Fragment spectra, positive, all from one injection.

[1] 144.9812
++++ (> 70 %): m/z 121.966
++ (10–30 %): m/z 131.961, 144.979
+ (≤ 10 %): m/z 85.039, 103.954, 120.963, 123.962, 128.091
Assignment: Likely inorganic or metal-containing ion. Retention 7.8 min.

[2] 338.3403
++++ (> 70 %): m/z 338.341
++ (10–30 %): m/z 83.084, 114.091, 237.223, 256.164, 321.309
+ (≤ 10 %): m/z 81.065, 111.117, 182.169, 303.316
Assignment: Ion formula probably C22H44NO+. Retention 7.9 min.

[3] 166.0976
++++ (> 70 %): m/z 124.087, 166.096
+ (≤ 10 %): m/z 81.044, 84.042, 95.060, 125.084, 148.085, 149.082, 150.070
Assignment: Ion formula probably C8H12N3O+. Retention 8.2 min.
Candidates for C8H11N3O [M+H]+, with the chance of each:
  CC(=O)Nc1ccc(C)c(N)n1 (in silico): 0.08
  CC(=O)Nc1nc(N)ccc1C (in silico): 0.03
  CC(=O)Nc1cc(C)cc(N)n1 (in silico): 0.03
  not listed: 0.86

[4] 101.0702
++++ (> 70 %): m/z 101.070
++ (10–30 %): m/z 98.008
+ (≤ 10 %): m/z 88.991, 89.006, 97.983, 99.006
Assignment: Ion formula probably C4H9N2O+. A better scan would help confirm this. Retention 8.2 min.

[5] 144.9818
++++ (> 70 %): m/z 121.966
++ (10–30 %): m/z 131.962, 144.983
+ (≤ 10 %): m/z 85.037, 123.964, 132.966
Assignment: Likely inorganic or metal-containing ion. Retention 8.3 min.

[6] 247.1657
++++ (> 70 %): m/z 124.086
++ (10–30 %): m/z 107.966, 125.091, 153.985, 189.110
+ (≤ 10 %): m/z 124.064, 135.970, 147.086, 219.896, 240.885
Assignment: Ion formula probably C11H23N2O4+. Much of the strong signal is not assigned to this ion. Retention 8.3 min.

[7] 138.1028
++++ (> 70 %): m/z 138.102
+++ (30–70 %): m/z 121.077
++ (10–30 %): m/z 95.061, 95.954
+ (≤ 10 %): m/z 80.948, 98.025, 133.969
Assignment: Ion C7H12N3+, likely [M+H]+ of C7H11N3; structure open. Retention 8.4 min.
Candidates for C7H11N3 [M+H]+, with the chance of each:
  N'-pyridin-2-ylethane-1,2-diamine, NCCNc1ccccn1: 0.16
  N'-pyridin-3-ylethane-1,2-diamine, NCCNc1cccnc1: 0.07
  4-(1H-imidazol-2-yl)but-3-en-2-amine, CC(N)C=Cc1ncc[nH]1: 0.06
  not listed: 0.71

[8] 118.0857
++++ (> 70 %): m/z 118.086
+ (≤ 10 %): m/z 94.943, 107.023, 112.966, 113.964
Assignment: Ion formula probably C5H12NO2+. A better scan would help confirm this. Retention 8.4 min.

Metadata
Mass spectrometer: maXis 4G
Run type: blank
Dataset: AMG Bloom Attack
